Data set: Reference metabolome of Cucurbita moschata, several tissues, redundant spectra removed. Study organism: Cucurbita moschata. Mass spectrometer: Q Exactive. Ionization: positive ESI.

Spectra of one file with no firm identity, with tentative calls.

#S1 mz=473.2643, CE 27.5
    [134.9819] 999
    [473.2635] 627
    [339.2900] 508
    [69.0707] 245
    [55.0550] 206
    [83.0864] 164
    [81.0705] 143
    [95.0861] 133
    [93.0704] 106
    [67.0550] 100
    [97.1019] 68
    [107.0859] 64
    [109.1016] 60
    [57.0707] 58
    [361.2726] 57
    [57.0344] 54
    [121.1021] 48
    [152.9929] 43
Tentatively CCCCCCCCC=CCCCCCCCC(=O)OCC(O)COP(=O)(O)OC or a related isomer (C22H43O7P, [M+Na]+). Likely class: Glycerophospholipids. (p = 0.50).
Ranked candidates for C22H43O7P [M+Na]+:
- 50% CCCCCCCCC=CCCCCCCCC(=O)OCC(O)COP(=O)(O)OC
- 8% CCCCCCCCC=CCCCCCCCC(=O)OC(CO)COP(=O)(O)OC
- 42% other
Annotated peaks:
- m/z 55.0550 C4H7+
- m/z 57.0344 C3H5O+
- m/z 57.0707 C4H9+
- m/z 67.0550 C5H7+
- m/z 69.0707 C5H9+
- m/z 81.0705 C6H9+
- m/z 83.0864 C6H11+
- m/z 93.0704 C7H9+
- m/z 95.0861 C7H11+
- m/z 97.1019 C7H13+
- m/z 107.0859 C8H11+
- m/z 109.1016 C8H13+
- m/z 121.1021 C9H13+
- m/z 134.9819 CH5NaO4P+
- m/z 152.9929 CH7NaO5P+
- m/z 339.2900 C21H39O3+
- m/z 361.2726 C21H38NaO3+
- m/z 473.2635 C22H43NaO7P+ precursor

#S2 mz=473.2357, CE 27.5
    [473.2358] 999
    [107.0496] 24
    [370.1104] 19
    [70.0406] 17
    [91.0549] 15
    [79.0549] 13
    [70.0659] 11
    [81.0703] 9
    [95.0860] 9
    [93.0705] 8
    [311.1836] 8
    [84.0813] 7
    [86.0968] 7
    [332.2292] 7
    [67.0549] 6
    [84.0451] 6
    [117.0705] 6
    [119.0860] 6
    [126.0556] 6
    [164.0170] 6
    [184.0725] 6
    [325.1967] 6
Precursor loses C6H10O5 to 311.1836. By mass alone: 126.0556 C6H8NO2+, 119.0860 C9H11+, 117.0705 C9H9+, 107.0496 C7H7O+, 95.0860 C7H11+, 93.0705 C7H9+, 91.0549 C7H7+, 86.0968 C5H12N+, 84.0813 C5H10N+, 84.0451 C4H6NO+, 81.0703 C6H9+, 79.0549 C6H7+, 70.0406 C2H4N3+, 67.0549 C5H7+.

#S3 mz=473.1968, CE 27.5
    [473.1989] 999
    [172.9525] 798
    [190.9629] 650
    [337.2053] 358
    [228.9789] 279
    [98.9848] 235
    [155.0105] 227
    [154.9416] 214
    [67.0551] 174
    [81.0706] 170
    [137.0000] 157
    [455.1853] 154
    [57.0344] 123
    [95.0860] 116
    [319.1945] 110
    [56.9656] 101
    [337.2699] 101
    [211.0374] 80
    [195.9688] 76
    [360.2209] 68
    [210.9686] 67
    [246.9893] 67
Formula candidates: C23H35Cl2N2O4+, score 0.15. By mass alone: 95.0860 C7H11+, 81.0706 C6H9+.

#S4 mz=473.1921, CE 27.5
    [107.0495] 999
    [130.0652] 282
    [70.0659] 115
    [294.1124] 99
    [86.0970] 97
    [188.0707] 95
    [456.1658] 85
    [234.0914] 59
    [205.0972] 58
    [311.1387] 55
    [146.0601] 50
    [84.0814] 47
Best ion formula, uncertain: C24H29N2O8+. (p = 0.53).
Annotated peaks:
- m/z 70.0659 C4H8N+
- m/z 84.0814 C5H10N+
- m/z 86.0970 C5H12N+
- m/z 107.0495 C7H7O+
- m/z 130.0652 C9H8N+
- m/z 146.0601 C9H8NO+
- m/z 188.0707 C11H10NO2+
- m/z 205.0972 C11H13N2O2+
- m/z 234.0914 C16H12NO+
- m/z 294.1124 C18H16NO3+
- m/z 456.1658 C24H26NO8+ (NH3 lost)

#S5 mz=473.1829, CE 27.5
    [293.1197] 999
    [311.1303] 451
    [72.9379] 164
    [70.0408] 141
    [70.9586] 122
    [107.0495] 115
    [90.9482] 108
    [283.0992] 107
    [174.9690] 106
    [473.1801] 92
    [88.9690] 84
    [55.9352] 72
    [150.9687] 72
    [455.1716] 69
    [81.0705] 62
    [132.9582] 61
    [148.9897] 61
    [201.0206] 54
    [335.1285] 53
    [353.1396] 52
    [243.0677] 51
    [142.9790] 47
Precursor loses C6H10O5 to 311.1303, C6H12O6 to 293.1197. By mass alone: 107.0495 C7H7O+, 81.0705 C6H9+.

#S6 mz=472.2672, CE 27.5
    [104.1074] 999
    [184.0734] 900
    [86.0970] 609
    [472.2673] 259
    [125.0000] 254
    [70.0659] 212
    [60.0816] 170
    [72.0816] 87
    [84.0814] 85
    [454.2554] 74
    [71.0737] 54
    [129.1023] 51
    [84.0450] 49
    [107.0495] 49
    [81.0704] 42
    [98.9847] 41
Formula candidates: C25H39NNaO6+, score 0.23. By mass alone: 129.1023 C6H13N2O+, 104.1074 C5H14NO+, 86.0970 C5H12N+, 84.0814 C5H10N+.

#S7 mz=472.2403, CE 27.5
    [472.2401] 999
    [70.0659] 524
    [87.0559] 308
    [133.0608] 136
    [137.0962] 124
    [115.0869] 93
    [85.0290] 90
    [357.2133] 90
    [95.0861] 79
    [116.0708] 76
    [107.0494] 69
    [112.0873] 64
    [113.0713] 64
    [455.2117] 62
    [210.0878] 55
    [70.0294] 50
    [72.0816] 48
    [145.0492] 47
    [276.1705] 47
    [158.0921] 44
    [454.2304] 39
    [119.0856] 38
Likely formula C20H33N5O8 ([M+H]+, ion C20H34N5O8+). (p = 0.77).
Ranked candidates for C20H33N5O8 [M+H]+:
- 11% N=C(N)NCCCC(NC(=O)C=CCCCCCCC(=O)O)C(=O)NC(CC(=O)O)C(=O)O (in silico)
- 3% N=C(N)NCCCC(NC(=O)C=CCCCCCCC(=O)NC(CC(=O)O)C(=O)O)C(=O)O (in silico)
- 86% other
Annotated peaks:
- m/z 70.0294 C3H4NO+
- m/z 70.0659 C4H8N+
- m/z 72.0816 C4H10N+
- m/z 85.0290 C4H5O2+
- m/z 87.0559 C3H7N2O+
- m/z 95.0861 C7H11+
- m/z 107.0494 C7H7O+
- m/z 112.0873 C5H10N3+
- m/z 113.0713 C5H9N2O+
- m/z 115.0869 C5H11N2O+
- m/z 116.0708 C5H10NO2+
- m/z 119.0856 C9H11+
- m/z 133.0608 C4H9N2O3+
- m/z 137.0962 C9H13O+
- m/z 145.0492 C6H9O4+
- m/z 158.0921 C6H12N3O2+
- m/z 210.0878 C9H12N3O3+
- m/z 276.1705 C15H22N3O2+
- m/z 357.2133 C16H29N4O5+
- m/z 454.2304 C20H32N5O7+ (H2O lost)
- m/z 472.2401 C20H34N5O8+ precursor

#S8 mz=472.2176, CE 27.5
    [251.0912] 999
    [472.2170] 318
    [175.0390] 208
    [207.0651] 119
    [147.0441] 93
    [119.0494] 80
Tentatively COc1cc(C=CC(=O)OCC[N+](C)(C)C)cc(OC)c1OC1OC(CO)C(O)C(O)C1O or a related isomer (C22H34NO10, [M]+). Likely class: Cinnamic acids and derivatives. (p = 0.57).
Ranked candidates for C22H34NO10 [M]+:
- 57% COc1cc(C=CC(=O)OCC[N+](C)(C)C)cc(OC)c1OC1OC(CO)C(O)C(O)C1O
- 43% other
Annotated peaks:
- m/z 119.0494 C8H7O+
- m/z 147.0441 C9H7O2+
- m/z 175.0390 C10H7O3+
- m/z 207.0651 C11H11O4+
- m/z 251.0912 C13H15O5+
- m/z 472.2170 C22H34NO10+ precursor

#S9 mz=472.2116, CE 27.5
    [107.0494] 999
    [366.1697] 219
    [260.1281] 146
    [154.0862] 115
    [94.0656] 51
Formula candidates: C21H34N3O7S+, score 0.14. By mass alone: 154.0862 C8H12NO2+, 107.0494 C7H7O+, 94.0656 C6H8N+.

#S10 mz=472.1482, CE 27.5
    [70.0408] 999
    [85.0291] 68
Best ion formula, uncertain: C20H27ClN3O8+. (p = 0.78).
Annotated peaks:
- m/z 85.0291 C4H5O2+

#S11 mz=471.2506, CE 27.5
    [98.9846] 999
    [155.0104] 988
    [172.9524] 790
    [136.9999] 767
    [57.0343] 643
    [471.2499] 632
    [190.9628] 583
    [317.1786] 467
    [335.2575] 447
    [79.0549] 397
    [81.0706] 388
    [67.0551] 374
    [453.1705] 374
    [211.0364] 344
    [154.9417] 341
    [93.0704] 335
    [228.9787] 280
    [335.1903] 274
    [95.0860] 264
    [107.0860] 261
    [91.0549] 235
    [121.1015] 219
Best ion formula, uncertain: C24H40O7P+. (p = 0.56).
Annotated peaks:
- m/z 57.0343 C3H5O+
- m/z 67.0551 C5H7+
- m/z 79.0549 C6H7+
- m/z 81.0706 C6H9+
- m/z 91.0549 C7H7+
- m/z 93.0704 C7H9+
- m/z 95.0860 C7H11+
- m/z 98.9846 H4O4P+
- m/z 107.0860 C8H11+
- m/z 121.1015 C9H13+
- m/z 136.9999 C3H6O4P+
- m/z 155.0104 C3H8O5P+
- m/z 211.0364 C6H12O6P+
- m/z 471.2499 C24H40O7P+ precursor

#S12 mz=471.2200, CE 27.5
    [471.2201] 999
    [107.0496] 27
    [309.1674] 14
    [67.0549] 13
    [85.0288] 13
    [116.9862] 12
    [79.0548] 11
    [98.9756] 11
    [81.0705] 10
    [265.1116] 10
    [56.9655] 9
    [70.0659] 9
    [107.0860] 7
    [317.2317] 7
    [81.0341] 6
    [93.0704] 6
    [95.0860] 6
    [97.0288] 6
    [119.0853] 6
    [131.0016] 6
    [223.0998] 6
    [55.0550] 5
Precursor loses C6H10O5 to 309.1674. By mass alone: 107.0860 C8H11+, 107.0496 C7H7O+, 97.0288 C5H5O2+, 95.0860 C7H11+, 93.0704 C7H9+, 85.0288 C4H5O2+, 81.0705 C6H9+, 81.0341 C5H5O+, 79.0548 C6H7+, 67.0549 C5H7+.

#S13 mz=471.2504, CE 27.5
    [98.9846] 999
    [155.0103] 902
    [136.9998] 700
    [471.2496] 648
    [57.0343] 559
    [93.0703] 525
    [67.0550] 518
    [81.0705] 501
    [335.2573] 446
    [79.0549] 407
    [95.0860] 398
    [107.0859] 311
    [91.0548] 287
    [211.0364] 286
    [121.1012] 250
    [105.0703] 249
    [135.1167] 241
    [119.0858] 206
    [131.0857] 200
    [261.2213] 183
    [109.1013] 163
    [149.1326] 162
Best ion formula, uncertain: C24H40O7P+. (p = 0.56).
Annotated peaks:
- m/z 57.0343 C3H5O+
- m/z 67.0550 C5H7+
- m/z 79.0549 C6H7+
- m/z 81.0705 C6H9+
- m/z 91.0548 C7H7+
- m/z 93.0703 C7H9+
- m/z 95.0860 C7H11+
- m/z 98.9846 H4O4P+
- m/z 105.0703 C8H9+
- m/z 107.0859 C8H11+
- m/z 109.1013 C8H13+
- m/z 119.0858 C9H11+
- m/z 121.1012 C9H13+
- m/z 131.0857 C10H11+
- m/z 135.1167 C10H15+
- m/z 136.9998 C3H6O4P+
- m/z 149.1326 C11H17+
- m/z 155.0103 C3H8O5P+
- m/z 211.0364 C6H12O6P+
- m/z 261.2213 C18H29O+
- m/z 471.2496 C24H40O7P+ precursor

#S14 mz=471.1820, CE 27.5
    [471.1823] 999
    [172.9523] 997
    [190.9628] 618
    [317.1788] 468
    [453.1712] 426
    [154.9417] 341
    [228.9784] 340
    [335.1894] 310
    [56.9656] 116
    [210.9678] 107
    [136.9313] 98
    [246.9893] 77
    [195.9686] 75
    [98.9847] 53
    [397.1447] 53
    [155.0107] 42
Reads as iron adduct ion (FeC17H39N2O7S+). (p = 0.50)

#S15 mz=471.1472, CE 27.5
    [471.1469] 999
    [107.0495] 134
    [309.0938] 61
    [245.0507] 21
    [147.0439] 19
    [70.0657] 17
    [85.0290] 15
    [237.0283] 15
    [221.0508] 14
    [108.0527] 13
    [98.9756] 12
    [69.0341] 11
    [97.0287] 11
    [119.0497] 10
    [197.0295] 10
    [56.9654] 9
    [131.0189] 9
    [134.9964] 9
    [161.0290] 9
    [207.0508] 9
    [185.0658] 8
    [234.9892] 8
By mass alone: 107.0495 C7H7O+, 97.0287 C5H5O2+, 85.0290 C4H5O2+, 70.0657 C4H8N+, 69.0341 C4H5O+.

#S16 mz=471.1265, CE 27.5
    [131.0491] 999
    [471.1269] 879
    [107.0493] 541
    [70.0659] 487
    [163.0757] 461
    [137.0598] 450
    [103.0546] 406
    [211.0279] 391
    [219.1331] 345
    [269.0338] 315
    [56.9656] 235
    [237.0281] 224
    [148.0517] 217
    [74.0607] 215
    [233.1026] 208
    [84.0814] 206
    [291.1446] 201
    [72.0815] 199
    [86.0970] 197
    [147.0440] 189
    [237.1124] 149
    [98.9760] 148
By mass alone: 131.0491 C9H7O+, 107.0493 C7H7O+, 103.0546 C8H7+, 86.0970 C5H12N+, 84.0814 C5H10N+, 74.0607 C3H8NO+, 72.0815 C4H10N+.

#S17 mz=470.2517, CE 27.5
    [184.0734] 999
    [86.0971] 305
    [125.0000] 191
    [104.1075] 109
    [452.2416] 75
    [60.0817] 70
Tentatively the lipid LPC 12:1;O2 (C20H40NO9P, [M+H]+). (p = 0.54).
Annotated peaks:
- m/z 60.0817 C3H10N+
- m/z 86.0971 C5H12N+
- m/z 104.1075 C5H14NO+
- m/z 125.0000 C2H6O4P+
- m/z 184.0734 C5H15NO4P+
- m/z 452.2416 C20H39NO8P+ (H2O lost)

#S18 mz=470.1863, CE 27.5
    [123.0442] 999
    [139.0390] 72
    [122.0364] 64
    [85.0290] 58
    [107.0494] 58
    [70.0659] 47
By mass alone: 139.0390 C7H7O3+, 123.0442 C7H7O2+, 107.0494 C7H7O+, 85.0290 C4H5O2+.

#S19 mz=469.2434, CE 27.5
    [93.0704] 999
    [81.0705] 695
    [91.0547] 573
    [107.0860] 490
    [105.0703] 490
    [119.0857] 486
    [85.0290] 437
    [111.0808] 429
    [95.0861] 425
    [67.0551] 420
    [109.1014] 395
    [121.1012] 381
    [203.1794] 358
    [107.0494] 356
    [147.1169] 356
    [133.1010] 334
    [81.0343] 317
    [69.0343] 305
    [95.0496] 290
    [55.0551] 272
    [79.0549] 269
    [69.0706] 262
Best ion formula, uncertain: C24H37O9+. (p = 0.81).
Annotated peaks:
- m/z 55.0551 C4H7+
- m/z 67.0551 C5H7+
- m/z 69.0343 C4H5O+
- m/z 69.0706 C5H9+
- m/z 79.0549 C6H7+
- m/z 81.0343 C5H5O+
- m/z 81.0705 C6H9+
- m/z 85.0290 C4H5O2+
- m/z 91.0547 C7H7+
- m/z 93.0704 C7H9+
- m/z 95.0496 C6H7O+
- m/z 95.0861 C7H11+
- m/z 105.0703 C8H9+
- m/z 107.0494 C7H7O+
- m/z 107.0860 C8H11+
- m/z 109.1014 C8H13+
- m/z 111.0808 C7H11O+
- m/z 119.0857 C9H11+
- m/z 121.1012 C9H13+
- m/z 133.1010 C10H13+
- m/z 147.1169 C11H15+
- m/z 203.1794 C15H23+

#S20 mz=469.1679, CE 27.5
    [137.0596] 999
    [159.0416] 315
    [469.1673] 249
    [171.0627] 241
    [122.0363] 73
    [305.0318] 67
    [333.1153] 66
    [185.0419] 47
[M+Na]+ of C20H30O11; probably CCC(C)(O)C(O)C(=O)OCc1ccc(OC2OC(CO)C(O)C(O)C2O)c(OC)c1 or a near isomer. Likely class: Organooxygen compounds. (p = 0.74).
Ranked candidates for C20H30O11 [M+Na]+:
- 22% CCC(C)(O)C(O)C(=O)OCc1ccc(OC2OC(CO)C(O)C(O)C2O)c(OC)c1
- 78% other
Annotated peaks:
- m/z 137.0596 C8H9O2+
- m/z 159.0416 C8H8NaO2+
- m/z 171.0627 C6H12NaO4+
- m/z 185.0419 C6H10NaO5+
- m/z 469.1673 C20H30NaO11+ precursor

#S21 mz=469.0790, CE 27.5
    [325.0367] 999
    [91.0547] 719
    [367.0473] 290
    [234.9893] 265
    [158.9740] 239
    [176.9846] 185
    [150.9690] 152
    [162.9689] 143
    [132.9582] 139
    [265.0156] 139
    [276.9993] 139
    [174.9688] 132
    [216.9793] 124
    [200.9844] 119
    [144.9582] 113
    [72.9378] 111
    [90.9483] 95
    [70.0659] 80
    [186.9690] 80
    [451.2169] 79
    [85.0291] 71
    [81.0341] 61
By mass alone: 91.0547 C7H7+, 85.0291 C4H5O2+, 81.0341 C5H5O+.

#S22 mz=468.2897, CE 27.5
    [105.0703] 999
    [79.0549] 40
Likely formula C32H34O2 ([M+NH4]+, ion C32H38NO2+). (p = 0.87).
Annotated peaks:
- m/z 79.0549 C6H7+
- m/z 105.0703 C8H9+
